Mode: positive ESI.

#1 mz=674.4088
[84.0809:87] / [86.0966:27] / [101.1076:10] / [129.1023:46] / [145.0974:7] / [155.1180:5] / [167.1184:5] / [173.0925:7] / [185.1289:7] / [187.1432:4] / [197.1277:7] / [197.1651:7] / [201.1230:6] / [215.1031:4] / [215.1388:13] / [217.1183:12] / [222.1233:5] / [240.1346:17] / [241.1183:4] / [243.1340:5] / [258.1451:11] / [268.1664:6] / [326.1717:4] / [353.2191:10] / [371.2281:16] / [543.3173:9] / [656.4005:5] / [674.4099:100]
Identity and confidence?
By mass alone: 173.0925 C7H13N2O3+, 167.1184 C9H15N2O+, 155.1180 C8H15N2O+, 145.0974 C6H13N2O2+, 129.1023 C6H13N2O+, 101.1076 C5H13N2+, 86.0966 C5H12N+, 84.0809 C5H10N+. Often a marker: 86.0966 (leucine or isoleucine immonium), 84.0809 (lysine or pipecolate immonium); isomers are possible. Eluted at 217 s.

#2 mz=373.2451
[83.0606:3] / [84.0446:4] / [84.0810:1] / [86.0966:100] <C5H12N+> / [101.0712:2] / [129.0662:2] / [131.1180:22] <C6H15N2O+> / [132.1021:8] <C6H14NO2+> / [166.0863:2] / [196.1446:6] <C10H18N3O+> / [197.1286:11] <C10H17N2O2+> / [208.0971:5] / [214.1552:4] / [224.1397:2] / [225.1236:12] <C11H17N2O3+> / [242.1503:49] <C11H20N3O3+> / [243.1342:11] <C11H19N2O4+> / [245.1870:1] / [260.1609:6] <C11H22N3O4+> / [355.2349:2] / [356.2188:1] / [373.2451:3] <precursor>
Annotation?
Tentatively Gln-Leu-Ile, CCC(C)C(NC(=O)C(CC(C)C)NC(=O)C(N)CCC(N)=O)C(=O)O or a related isomer (C17H32N4O5, [M+H]+). Class: Carboxylic acids and derivatives. (p = 0.51). Eluted at 247 s.

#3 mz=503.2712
[84.0446:6] <C4H6NO+> / [84.0810:3] / [86.0966:100] <C5H12N+> / [102.0551:11] <C4H8NO2+> / [120.0813:1] / [129.1023:2] / [130.0499:3] / [132.1020:8] <C6H14NO2+> / [148.0605:19] <C5H10NO4+> / [170.1178:1] / [195.0770:1] / [197.1285:12] <C10H17N2O2+> / [215.1393:41] <C10H19N2O3+> / [225.1241:2] / [231.0976:1] / [241.0825:2] / [243.1342:61] <C11H19N2O4+> / [259.0923:2] / [261.1449:43] <C11H21N2O5+> / [356.2185:4] <C17H30N3O5+> / [372.1740:4] / [390.1886:1]
Identity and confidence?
Tentatively CC(C)CC(N)C(=O)NC(CCC(=O)O)C(=O)NC(CCC(=O)O)C(=O)NC(CC(C)C)C(=O)O or a related isomer (C22H38N4O9, [M+H]+). Class: Polypeptides. (p = 0.52). Eluted at 231 s.
Candidates for C22H38N4O9 [M+H]+, with the chance of each: CC(C)CC(N)C(=O)NC(CCC(=O)O)C(=O)NC(CCC(=O)O)C(=O)NC(CC(C)C)C(=O)O, p=0.34 | other, p=0.66

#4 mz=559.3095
[84.0446:27] <C4H6NO+> / [86.0966:36] <C5H12N+> / [88.0393:2] / [90.0553:7] <C3H8NO2+> / [101.0711:57] <C4H9N2O+> / [129.0659:2] / [129.1024:4] / [133.0605:2] / [141.1023:5] <C7H13N2O+> / [156.1024:7] <C8H14NO2+> / [183.1131:5] <C9H15N2O2+> / [196.1447:13] <C10H18N3O+> / [197.1286:16] <C10H17N2O2+> / [201.1235:100] <C9H17N2O3+> / [214.1553:6] <C10H20N3O2+> / [224.1400:4] / [225.1234:7] <C11H17N2O3+> / [229.1188:33] <C10H17N2O4+> / [242.1508:6] <C11H20N3O3+> / [246.1455:9] <C10H20N3O4+> / [270.1453:3] / [313.1867:13] / [314.1707:6] <C14H24N3O5+> / [331.1986:7] <C14H27N4O5+> / [339.1649:2] / [357.1773:40] <C15H25N4O6+> / [383.2292:3] / [470.2620:7] <C21H36N5O7+ loss of C3H7NO2>
Identity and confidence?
Likely formula C24H42N6O9 ([M+H]+, ion C24H43N6O9+). (p = 0.81). Eluted at 243 s.
Candidates for C24H42N6O9 [M+H]+, with the chance of each: CC(C)CC(NC(=O)C(N)CC(=O)O)C(=O)NC(CCC(N)=O)C(=O)NC(CC(C)C)C(=O)NC(C)C(=O)O (in silico), p=0.10 | other, p=0.90

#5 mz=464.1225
[84.0810:3] / [86.0966:6] <C5H12N+> / [119.0729:7] / [120.0809:6] <C8H10N+> / [129.1022:3] / [169.0294:3] / [217.1341:7] <C13H17N2O+> / [263.1396:2] / [274.0630:3] / [286.0631:3] / [288.0789:6] <C16H15ClNO2+> / [303.0898:29] <C16H16ClN2O2+> / [304.0735:15] <C16H15ClNO3+> / [320.1609:7] / [327.0904:6] <C18H16ClN2O2+> / [328.0741:2] / [329.1045:4] / [332.0692:9] <C17H15ClNO4+> / [345.0997:7] <C18H18ClN2O3+> / [349.0953:40] <C17H18ClN2O4+> / [361.1873:3] / [373.0956:18] <C19H18ClN2O4+ loss of C2H5NO3> / [391.1054:3] / [401.0899:12] <C20H18ClN2O5+ loss of CH5NO2> / [418.1166:3] / [419.1007:100] <C20H20ClN2O6+ loss of CH3NO> / [446.1116:12] <C21H21ClN3O6+ loss of H2O> / [464.1227:18] <precursor>
Identity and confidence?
Likely formula C21H22ClN3O7 ([M+H]+, ion C21H23ClN3O7+). (p = 0.86). Eluted at 219 s.
Candidates for C21H22ClN3O7 [M+H]+, with the chance of each: NC1Cc2cc(Cl)c(O)c(c2)Oc2ccc(cc2)CC(C(=O)O)NC(=O)C(CO)NC1=O (in silico), p=0.13 | other, p=0.87

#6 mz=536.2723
[80.0702:6] / [84.0447:13] <C4H6NO+> / [84.0809:21] <C5H10N+> / [86.0966:100] <C5H12N+> / [102.0553:6] <C4H8NO2+> / [103.8487:5] / [110.0713:10] <C5H8N3+> / [114.8787:5] / [120.0444:6] <C7H6NO+> / [120.0811:30] <C8H10N+> / [129.1026:30] <C6H13N2O+> / [130.0497:7] <C5H8NO3+> / [131.1181:17] <C6H15N2O+> / [136.0752:8] <C8H10NO+> / [166.0859:14] <C9H12NO2+> / [174.1786:7] / [197.1270:8] / [201.1228:7] <C9H17N2O3+> / [217.9675:6] <C4N3O8+> / [225.1236:9] <C11H17N2O3+> / [234.1243:12] <C12H16N3O2+> / [242.1495:16] <C11H20N3O3+> / [277.1186:19] <C14H17N2O4+> / [345.3745:8]
What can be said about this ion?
Tentative composition C25H38N5O8+. (p = 0.79). Eluted at 238 s.

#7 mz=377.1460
[75.0445:1] / [81.0336:2] / [84.0445:4] <C4H6NO+> / [84.0810:2] / [86.0965:3] / [99.0441:5] <C5H7O2+> / [110.0715:1] / [116.0712:1] / [117.0548:2] / [120.0807:2] / [129.0658:2] / [130.0501:2] / [155.0891:1] / [167.0890:5] / [169.1050:3] / [172.0869:7] <C10H10N3+> / [184.1156:5] / [198.1491:3] / [200.0820:2] / [202.1261:6] / [216.0770:5] <C11H10N3O2+> / [243.0878:90] <C12H11N4O2+> / [248.1316:37] / [297.1642:2] / [314.1428:1] / [341.1546:1] / [359.1329:5] / [377.1455:100] <precursor>
Identity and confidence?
Tentatively Riboflavin, Cc1cc2nc3c(=O)[nH]c(=O)nc-3n(CC(O)C(O)C(O)CO)c2cc1C (C17H20N4O6, [M+H]+). Class: Pteridines and derivatives. (p = 0.58). Eluted at 227 s.
Candidates for C17H20N4O6 [M+H]+, with the chance of each: Riboflavin, Cc1cc2nc3c(=O)[nH]c(=O)nc-3n(CC(O)C(O)C(O)CO)c2cc1C, p=0.58 | Cc1ccc2c(nc3c(=O)[nH]c(=O)nc-3n2CC(O)C(O)C(O)CO)c1C, p=0.07 | C=c1nc2c(c(=O)[nH]1)=Nc1cc(C)c(O)cc1N2CC(O)C(O)C(O)CO, p=0.03 | other, p=0.32

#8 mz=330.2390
[84.0447:3] / [84.0810:5] <C5H10N+> / [86.0966:100] <C5H12N+> / [102.0550:1] / [110.0713:1] / [116.0709:1] / [118.0864:3] / [120.0809:2] / [129.1025:4] / [130.0501:2] / [169.1339:3] / [170.1374:3] / [171.1390:2] / [185.1650:99] <C10H21N2O+> / [197.1289:2] / [198.1316:1] / [199.1335:2] / [213.1599:42] <C11H21N2O2+> / [217.1551:1] / [231.1705:17] <C11H23N2O3+ loss of C5H9NO> / [330.2354:1] <precursor>
Identity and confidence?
Tentatively Ile-Val-Val, CCC(C)C(N)C(=O)NC(C(=O)NC(C(=O)O)C(C)C)C(C)C or a related isomer (C16H31N3O4, [M+H]+). Class: Polypeptides. (p = 0.52). Eluted at 224 s.
Candidates for C16H31N3O4 [M+H]+, with the chance of each: Ile-Val-Val, CCC(C)C(N)C(=O)NC(C(=O)NC(C(=O)O)C(C)C)C(C)C, p=0.22 | Leu-Val-Val, CC(C)CC(N)C(=O)NC(C(=O)NC(C(=O)O)C(C)C)C(C)C, p=0.19 | Val-Leu-Val, CC(C)CC(NC(=O)C(N)C(C)C)C(=O)NC(C(=O)O)C(C)C, p=0.03 | other, p=0.56

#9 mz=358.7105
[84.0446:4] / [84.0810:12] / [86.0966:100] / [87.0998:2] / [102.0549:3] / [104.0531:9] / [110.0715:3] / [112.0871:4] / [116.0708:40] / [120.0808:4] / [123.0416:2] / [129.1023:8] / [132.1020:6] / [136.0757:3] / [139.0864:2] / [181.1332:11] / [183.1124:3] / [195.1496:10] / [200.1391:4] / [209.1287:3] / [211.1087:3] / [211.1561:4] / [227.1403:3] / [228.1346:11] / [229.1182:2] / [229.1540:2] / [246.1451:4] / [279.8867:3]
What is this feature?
By mass alone: 132.1020 C6H14NO2+, 129.1023 C6H13N2O+, 116.0708 C5H10NO2+, 86.0966 C5H12N+, 84.0810 C5H10N+. Often a marker: 86.0966 (leucine or isoleucine immonium); isomers are possible. Eluted at 248 s.

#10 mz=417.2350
[84.0446:4] / [84.0810:7] <C5H10N+> / [86.0966:100] <C5H12N+> / [88.0395:3] / [102.0553:2] / [116.0706:2] / [118.0862:4] / [120.0809:3] / [129.1026:7] <C6H13N2O+> / [132.1019:14] <C6H14NO2+> / [143.1178:15] <C7H15N2O+> / [157.0973:3] / [171.1130:10] <C8H15N2O2+> / [185.1644:6] <C10H21N2O+> / [187.1079:25] <C8H15N2O3+> / [187.1434:8] <C9H19N2O2+> / [189.1234:5] <C8H17N2O3+> / [197.1290:6] <C10H17N2O2+> / [201.1236:12] <C9H17N2O3+> / [203.1395:16] <C9H19N2O3+> / [205.1189:4] <C8H17N2O4+> / [215.1027:10] <C9H15N2O4+> / [215.1392:4] <C10H19N2O3+> / [229.1185:5] <C10H17N2O4+> / [243.1349:4] / [247.1291:13] <C10H19N2O5+> / [286.1391:9] <C12H20N3O5+> / [310.2123:3]
Annotation?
Likely formula C18H32N4O7 ([M+H]+, ion C18H33N4O7+). Class: Polypeptides. (p = 0.87). Eluted at 230 s.

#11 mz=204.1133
[81.0701:1] / [84.0810:47] <C5H10N+> / [86.0966:41] / [87.0996:1] / [101.1072:2] / [103.0543:1] / [109.0649:8] <C7H9O+ loss of C4H5N3> / [113.0585:3] / [120.0809:100] <C8H10N+ loss of C3H4N2O> / [123.0804:2] / [129.1023:33] / [130.0863:2] / [132.1018:1] / [139.9821:1] / [141.0914:1] / [147.1127:3] / [169.0861:6] / [176.1183:2] / [187.0960:1] / [188.0822:3] / [204.1133:100] <precursor>
Identity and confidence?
Likely formula C11H13N3O ([M+H]+, ion C11H14N3O+). (p = 0.89). Eluted at 217 s.

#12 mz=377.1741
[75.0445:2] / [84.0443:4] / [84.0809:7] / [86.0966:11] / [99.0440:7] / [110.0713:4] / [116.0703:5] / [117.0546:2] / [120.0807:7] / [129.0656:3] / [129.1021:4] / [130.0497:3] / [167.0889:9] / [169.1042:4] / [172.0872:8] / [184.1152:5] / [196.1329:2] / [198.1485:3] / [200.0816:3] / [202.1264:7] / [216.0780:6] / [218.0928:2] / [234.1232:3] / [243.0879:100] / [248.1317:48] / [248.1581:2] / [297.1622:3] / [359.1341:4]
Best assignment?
Losses from the precursor: C5H7NO3 to 248.1317. By mass alone: 172.0872 C10H10N3+, 120.0807 C8H10N+, 116.0703 C5H10NO2+, 99.0440 C5H7O2+, 86.0966 C5H12N+, 84.0809 C5H10N+. Candidate ion formulas, none certain: C19H26ClN4O2+ (score 0.30, explains 77%). Eluted at 228 s.

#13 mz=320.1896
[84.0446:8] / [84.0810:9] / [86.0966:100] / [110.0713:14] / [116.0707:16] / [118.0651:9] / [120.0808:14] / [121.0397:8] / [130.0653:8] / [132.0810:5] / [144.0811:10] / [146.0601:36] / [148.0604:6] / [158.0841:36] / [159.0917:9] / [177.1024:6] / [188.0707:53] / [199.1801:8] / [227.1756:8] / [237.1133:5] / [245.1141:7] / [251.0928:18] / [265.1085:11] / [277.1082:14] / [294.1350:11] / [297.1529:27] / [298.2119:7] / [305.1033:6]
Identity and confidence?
By mass alone: 159.0917 C10H11N2+, 148.0604 C5H10NO4+, 144.0811 C10H10N+, 132.0810 C9H10N+, 130.0653 C9H8N+, 120.0808 C8H10N+, 118.0651 C8H8N+, 116.0707 C5H10NO2+, 110.0713 C5H8N3+, 86.0966 C5H12N+, 84.0810 C5H10N+, 84.0446 C4H6NO+. Often a marker: 86.0966 (leucine or isoleucine immonium); isomers are possible. Eluted at 228 s.

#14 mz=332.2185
[86.0966:30] <C5H12N+> / [87.0554:6] <C3H7N2O+> / [105.0659:2] / [128.1071:7] <C7H14NO+> / [132.1020:4] / [173.1286:100] <C8H17N2O2+> / [201.1235:19] <C9H17N2O3+> / [219.1343:3]
What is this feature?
Tentatively Ser-Ile-Leu, CCC(C)C(NC(=O)C(N)CO)C(=O)NC(CC(C)C)C(=O)O or a related isomer (C15H29N3O5, [M+H]+). (p = 0.51). Eluted at 243 s.
Candidates for C15H29N3O5 [M+H]+, with the chance of each: Ser-Ile-Ile, CCC(C)C(NC(=O)C(NC(=O)C(N)CO)C(C)CC)C(=O)O, p=0.16 | Ser-Ile-Leu, CCC(C)C(NC(=O)C(N)CO)C(=O)NC(CC(C)C)C(=O)O, p=0.10 | Ser-Leu-Leu, CC(C)CC(NC(=O)C(CC(C)C)NC(=O)C(N)CO)C(=O)O, p=0.04 | Ser-Leu-Ile, CCC(C)C(NC(=O)C(CC(C)C)NC(=O)C(N)CO)C(=O)O, p=0.04 | other, p=0.66

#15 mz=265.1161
[84.0445:12] <C4H6NO+> / [84.0810:6] <C5H10N+> / [86.0965:24] <C5H12N+> / [110.0715:2] / [112.0871:2] / [116.0708:3] <C5H10NO2+> / [120.0807:3] <C8H10N+> / [129.1024:4] <C6H13N2O+> / [132.1020:4] <C6H14NO2+> / [135.0438:4] <C8H7O2+> / [136.0759:2] <C8H10NO+> / [152.0318:19] <C5H7NNaO3+> / [175.1187:3] / [179.1076:2] <C11H15O2+ loss of H3N2NaO2> / [195.1495:2] / [197.1283:5] <C10H17N2O2+ loss of CHNaO2> / [219.1239:5] / [265.1171:100] <precursor>
Which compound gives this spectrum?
Likely formula C11H18N2O4 ([M+Na]+, ion C11H18N2NaO4+). Another ion of the same compound would help confirm this. (p = 0.79). Eluted at 226 s.

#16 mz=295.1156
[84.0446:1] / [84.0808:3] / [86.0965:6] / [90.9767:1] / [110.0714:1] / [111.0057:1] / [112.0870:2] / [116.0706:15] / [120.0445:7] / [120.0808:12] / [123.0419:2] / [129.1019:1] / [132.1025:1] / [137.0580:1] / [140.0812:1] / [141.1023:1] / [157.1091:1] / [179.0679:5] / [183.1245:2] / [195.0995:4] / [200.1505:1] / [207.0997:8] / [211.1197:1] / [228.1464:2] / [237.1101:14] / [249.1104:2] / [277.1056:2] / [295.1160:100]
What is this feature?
Losses from the precursor: H2O to 277.1056, CH2O2 to 249.1104. Candidate ion formulas, none certain: C11H15N6O4+ (score 0.85, explains 87%). Top candidate: [M+H]+ of C11H14N6O4. Assuming C11H15N6O4+: fragments: 277.1056 C11H13N6O3+, 249.1104 C10H13N6O2+, 237.1101 C9H13N6O2+, 211.1197 C9H15N4O2+, 207.0997 C8H11N6O+, 195.0995 C7H11N6O+, 183.1245 C8H15N4O+, 179.0679 C6H7N6O+, 141.1023 C7H13N2O+, 140.0812 C6H10N3O+, 120.0808 C8H10N+, 120.0445 C7H6NO+, 116.0706 C5H10NO2+, 112.0870 C5H10N3+, 110.0714 C5H8N3+, 86.0965 C5H12N+, 84.0808 C5H10N+, 84.0446 C4H6NO+. Eluted at 237 s.

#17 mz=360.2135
[84.0445:2] / [84.0809:3] / [86.0966:100] <C5H12N+> / [87.1002:1] / [88.0395:4] <C3H6NO2+> / [116.0707:8] <C5H10NO2+> / [120.0808:10] <C8H10N+> / [132.1022:11] <C6H14NO2+> / [133.0606:1] / [141.1023:6] <C7H13N2O+> / [156.1021:8] <C8H14NO2+> / [157.1339:2] / [166.0862:2] / [183.1130:11] <C9H15N2O2+> / [184.0974:1] / [187.1083:1] / [200.1393:2] / [201.1236:72] <C9H17N2O3+> / [212.0915:1] / [213.1236:12] <C10H17N2O3+> / [217.1337:9] <C13H17N2O+> / [229.1186:27] <C10H17N2O4+> / [229.1402:1] / [229.1554:1] / [245.1289:6] <C14H17N2O2+> / [247.1293:16] <C10H19N2O5+> / [316.1280:2] / [330.1440:1]
What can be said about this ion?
Tentatively Leu-Asp-Ile, CCC(C)C(NC(=O)C(CC(=O)O)NC(=O)C(N)CC(C)C)C(=O)O or a related isomer (C16H29N3O6, [M+H]+). (p = 0.51). Eluted at 244 s.
Candidates for C16H29N3O6 [M+H]+, with the chance of each: Ile-Asp-Ile, CCC(C)C(N)C(=O)NC(CC(=O)O)C(=O)NC(C(=O)O)C(C)CC, p=0.13 | Leu-Asp-Ile, CCC(C)C(NC(=O)C(CC(=O)O)NC(=O)C(N)CC(C)C)C(=O)O, p=0.08 | Ile-Asp-Leu, CCC(C)C(N)C(=O)NC(CC(=O)O)C(=O)NC(CC(C)C)C(=O)O, p=0.06 | Leu-Asp-Leu, CC(C)CC(N)C(=O)NC(CC(=O)O)C(=O)NC(CC(C)C)C(=O)O, p=0.06 | other, p=0.67

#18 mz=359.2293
[84.0446:2] / [84.0810:3] / [86.0966:100] <C5H12N+> / [87.0553:5] <C3H7N2O+> / [89.0598:1] / [103.0754:1] / [129.1024:2] / [132.1021:4] <C6H14NO2+> / [138.0914:2] / [141.1022:7] <C7H13N2O+> / [143.1178:4] / [155.1178:7] <C8H15N2O+> / [166.0862:7] <C9H12NO2+> / [171.1128:2] / [183.1129:13] <C9H15N2O2+> / [187.1079:6] <C8H15N2O3+> / [189.1235:3] / [200.1394:28] <C9H18N3O2+> / [211.1081:9] <C10H15N2O3+> / [212.0917:11] <C10H14NO4+> / [228.1345:29] <C10H18N3O3+> / [229.1186:10] <C10H17N2O4+> / [246.1451:16] <C10H20N3O4+> / [296.1967:6] <C15H26N3O3+ loss of CH5NO2> / [314.2075:1] / [325.1772:1] / [342.2012:3] / [359.2308:3] <precursor>
Which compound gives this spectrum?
Tentatively Leu-Asn-Ile, CCC(C)C(NC(=O)C(CC(N)=O)NC(=O)C(N)CC(C)C)C(=O)O or a related isomer (C16H30N4O5, [M+H]+). (p = 0.52). Eluted at 241 s.
Candidates for C16H30N4O5 [M+H]+, with the chance of each: Leu-Asn-Ile, CCC(C)C(NC(=O)C(CC(N)=O)NC(=O)C(N)CC(C)C)C(=O)O, p=0.17 | Ile-Asn-Ile, CCC(C)C(N)C(=O)NC(CC(N)=O)C(=O)NC(C(=O)O)C(C)CC, p=0.12 | Ile-Asn-Leu, CCC(C)C(N)C(=O)NC(CC(N)=O)C(=O)NC(CC(C)C)C(=O)O, p=0.07 | Leu-Asn-Leu, CC(C)CC(N)C(=O)NC(CC(N)=O)C(=O)NC(CC(C)C)C(=O)O, p=0.06 | other, p=0.58

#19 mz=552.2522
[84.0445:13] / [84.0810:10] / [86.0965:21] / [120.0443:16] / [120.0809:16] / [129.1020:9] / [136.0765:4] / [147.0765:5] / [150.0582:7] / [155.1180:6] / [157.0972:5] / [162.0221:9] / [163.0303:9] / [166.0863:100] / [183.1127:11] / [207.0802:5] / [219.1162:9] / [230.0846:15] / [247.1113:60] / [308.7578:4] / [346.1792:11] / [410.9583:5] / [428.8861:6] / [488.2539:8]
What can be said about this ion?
By mass alone: 157.0972 C7H13N2O2+, 155.1180 C8H15N2O+, 147.0765 C5H11N2O3+, 129.1020 C6H13N2O+, 120.0809 C8H10N+, 86.0965 C5H12N+, 84.0810 C5H10N+, 84.0445 C4H6NO+. Often a marker: 120.0809 (phenylalanine immonium), 86.0965 (leucine or isoleucine immonium); isomers are possible. Eluted at 220 s.

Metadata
Source given for the study: Coral
Mass spectrometer: Q Exactive
Study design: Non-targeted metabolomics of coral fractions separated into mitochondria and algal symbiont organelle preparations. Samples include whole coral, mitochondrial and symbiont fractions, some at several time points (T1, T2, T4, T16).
Dataset: Coral Organelles
